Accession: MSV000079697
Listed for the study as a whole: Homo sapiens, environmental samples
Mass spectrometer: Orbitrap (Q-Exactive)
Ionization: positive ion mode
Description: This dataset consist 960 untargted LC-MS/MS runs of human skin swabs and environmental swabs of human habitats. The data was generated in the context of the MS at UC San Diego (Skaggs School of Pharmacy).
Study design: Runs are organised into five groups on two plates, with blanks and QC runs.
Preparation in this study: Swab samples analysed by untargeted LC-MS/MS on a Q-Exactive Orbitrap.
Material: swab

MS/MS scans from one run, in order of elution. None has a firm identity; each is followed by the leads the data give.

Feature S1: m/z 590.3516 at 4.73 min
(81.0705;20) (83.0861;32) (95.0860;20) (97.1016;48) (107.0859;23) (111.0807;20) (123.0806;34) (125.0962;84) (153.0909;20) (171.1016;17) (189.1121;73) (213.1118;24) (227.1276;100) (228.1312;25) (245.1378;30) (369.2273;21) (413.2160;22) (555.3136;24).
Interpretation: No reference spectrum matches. Formula: undetermined. Mass differences fit H2O + NH3 to 555.3136. By mass alone: 111.0807 C7H11O+, 107.0859 C8H11+, 97.1016 C7H13+, 95.0860 C7H11+, 83.0861 C6H11+, 81.0705 C6H9+.

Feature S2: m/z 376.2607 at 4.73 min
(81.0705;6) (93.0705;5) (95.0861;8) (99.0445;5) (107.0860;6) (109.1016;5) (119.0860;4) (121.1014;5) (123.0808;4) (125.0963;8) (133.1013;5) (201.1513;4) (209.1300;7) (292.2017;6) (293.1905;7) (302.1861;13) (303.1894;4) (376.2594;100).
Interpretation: [M+H]+ of C21H33N3O3; best candidate, uncertain: CC(C)(C)C(=O)Nc1cc(NC(=O)C(C)(C)C)cc(NC(=O)C(C)(C)C)c1. A better scan would help confirm this. Estimated probability 0.61.
Peaks: m/z 81.0705 C6H9+; m/z 93.0705 C7H9+; m/z 95.0861 C7H11+; m/z 99.0445 C5H7O2+; m/z 107.0860 C8H11+; m/z 109.1016 C8H13+; m/z 119.0860 C9H11+; m/z 121.1014 C9H13+; m/z 133.1013 C10H13+; m/z 201.1513 C14H19N+•; m/z 292.2017 C16H26N3O2+; m/z 302.1861 C17H24N3O2+; m/z 376.2594 C21H34N3O3+ (precursor)
Candidates for C21H33N3O3 [M+H]+, with the chance of each: CC(C)(C)C(=O)Nc1cc(NC(=O)C(C)(C)C)cc(NC(=O)C(C)(C)C)c1: 61%; N-[3,5-bis(2-methylbutanoylamino)phenyl]-2-methylbutanamide, CCC(C)C(=O)Nc1cc(NC(=O)C(C)CC)cc(NC(=O)C(C)CC)c1: 4%; other: 35%

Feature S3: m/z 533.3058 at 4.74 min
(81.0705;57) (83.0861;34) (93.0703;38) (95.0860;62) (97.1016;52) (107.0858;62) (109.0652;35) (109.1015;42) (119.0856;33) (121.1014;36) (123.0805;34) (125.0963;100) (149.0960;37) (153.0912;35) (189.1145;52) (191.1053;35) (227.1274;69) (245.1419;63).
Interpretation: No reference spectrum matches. Formula: undetermined. By mass alone: 121.1014 C9H13+, 119.0856 C9H11+, 109.1015 C8H13+, 109.0652 C7H9O+, 107.0858 C8H11+, 97.1016 C7H13+, 95.0860 C7H11+, 93.0703 C7H9+, 83.0861 C6H11+, 81.0705 C6H9+.

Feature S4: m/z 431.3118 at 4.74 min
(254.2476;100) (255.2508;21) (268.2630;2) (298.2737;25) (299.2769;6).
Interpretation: Likely formula C22H42N2O6 ([M+H]+, ion C22H43N2O6+). Likely class: Carboxylic acids and derivatives. A better scan would help confirm this. Estimated probability 0.87.
Peaks: m/z 254.2476 C16H32NO+; m/z 298.2737 C18H36NO2+
Candidates for C22H42N2O6 [M+H]+, with the chance of each: CCCCCCCCCCCCCC(=O)N(CCO)CCN(CC(=O)O)CC(=O)O: 37%; other: 63%

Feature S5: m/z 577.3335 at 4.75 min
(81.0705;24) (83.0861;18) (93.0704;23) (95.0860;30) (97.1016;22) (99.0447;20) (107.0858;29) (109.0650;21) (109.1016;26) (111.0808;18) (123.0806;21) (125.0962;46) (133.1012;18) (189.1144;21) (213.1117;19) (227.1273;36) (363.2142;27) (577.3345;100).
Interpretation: Tentative composition C32H49O9+. A better scan would help confirm this. Estimated probability 0.87.
Peaks: m/z 81.0705 C6H9+; m/z 83.0861 C6H11+; m/z 93.0704 C7H9+; m/z 95.0860 C7H11+; m/z 97.1016 C7H13+; m/z 99.0447 C5H7O2+; m/z 107.0858 C8H11+; m/z 109.0650 C7H9O+; m/z 109.1016 C8H13+; m/z 111.0808 C7H11O+; m/z 133.1012 C10H13+; m/z 213.1117 C11H17O4+; m/z 227.1273 C12H19O4+; m/z 577.3345 C32H49O9+ (precursor)

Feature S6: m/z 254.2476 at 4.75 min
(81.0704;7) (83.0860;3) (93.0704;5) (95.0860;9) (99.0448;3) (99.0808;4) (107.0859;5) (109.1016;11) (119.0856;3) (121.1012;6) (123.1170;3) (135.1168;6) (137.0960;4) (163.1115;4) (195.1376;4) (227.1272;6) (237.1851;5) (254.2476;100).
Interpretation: Composition C16H32NO+; not identified further. Another ion of the same compound would help confirm this.

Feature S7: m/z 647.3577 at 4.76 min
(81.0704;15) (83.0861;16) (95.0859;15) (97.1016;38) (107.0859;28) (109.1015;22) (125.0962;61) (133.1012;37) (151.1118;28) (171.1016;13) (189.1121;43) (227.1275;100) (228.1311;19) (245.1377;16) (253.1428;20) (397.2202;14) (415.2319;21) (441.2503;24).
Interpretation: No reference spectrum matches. Formula: undetermined. By mass alone: 133.1012 C10H13+, 109.1015 C8H13+, 107.0859 C8H11+, 97.1016 C7H13+, 95.0859 C7H11+, 83.0861 C6H11+, 81.0704 C6H9+.

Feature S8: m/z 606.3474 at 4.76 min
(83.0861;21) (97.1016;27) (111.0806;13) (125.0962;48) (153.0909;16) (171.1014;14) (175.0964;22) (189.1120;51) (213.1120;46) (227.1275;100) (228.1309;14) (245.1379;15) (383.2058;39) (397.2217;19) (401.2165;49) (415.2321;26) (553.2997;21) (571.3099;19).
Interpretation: Tentative composition C29H52NO12+.
Peaks: m/z 83.0861 C6H11+; m/z 97.1016 C7H13+; m/z 111.0806 C7H11O+; m/z 153.0909 C9H13O2+; m/z 171.1014 C9H15O3+; m/z 175.0964 C8H15O4+; m/z 189.1120 C9H17O4+; m/z 213.1120 C11H17O4+; m/z 227.1275 C12H19O4+; m/z 245.1379 C12H21O5+; m/z 383.2058 C20H31O7+; m/z 397.2217 C21H33O7+; m/z 401.2165 C20H33O8+; m/z 415.2321 C21H35O8+; m/z 553.2997 C29H45O10+; m/z 571.3099 C29H47O11+
